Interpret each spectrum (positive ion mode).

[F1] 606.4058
87.045;0.11[C4H7O2+]  89.060;0.93[C4H9O2+]  103.076;1.00[C5H11O2+]  104.079;0.06  133.086;0.74[C6H13O3+]  147.102;0.48[C7H15O3+]  177.112;0.27[C8H17O4+]  193.097;0.06  561.346;0.10[C25H53O13+ (C2H7N lost)]  606.406;0.37[C27H60NO13+ precursor]
ID: Likely formula C27H56O13 ([M+NH4]+, ion C27H60NO13+). Class: Organooxygen compounds. It comes off at 171 s.
Chance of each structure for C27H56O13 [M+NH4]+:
  CCOCCOCCOCCOCCOCCOCCOCCOCCOCCOCCOCCOCCOC (0.40)
  CCCOCCOCCOCCOCCOCCOCCOCCOCCOCCOCCOCCOCCO (0.06)
  none of these (0.54)

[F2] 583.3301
303.095;0.15[C9H19O11+]  304.098;0.03  583.330;1.00[C25H52NaO13+ precursor]
ID: [M+Na]+ of C25H52O13; best candidate, uncertain: COCCOCCOCCOCCOCCOCCOCCOCCOCCOCCOCCOCCO. Another ion of the same compound would help confirm this. It comes off at 171 s.

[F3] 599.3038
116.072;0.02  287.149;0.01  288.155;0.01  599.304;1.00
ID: Composition C25H52KO13+; not identified further. Another ion of the same compound would help confirm this. It comes off at 171 s.

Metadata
Organism: Homo sapiens
Mass spectrometer: Q Exactive
Study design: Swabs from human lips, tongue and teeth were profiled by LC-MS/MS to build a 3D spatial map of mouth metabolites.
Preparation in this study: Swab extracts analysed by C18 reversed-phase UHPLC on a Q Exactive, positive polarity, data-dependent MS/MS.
Method: C18 RP-UHPLC, Q Exactive, positive mode
Material: mouth swab
Study: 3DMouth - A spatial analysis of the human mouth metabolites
Tags: Human, Swab, Mouth, Teeth
Repository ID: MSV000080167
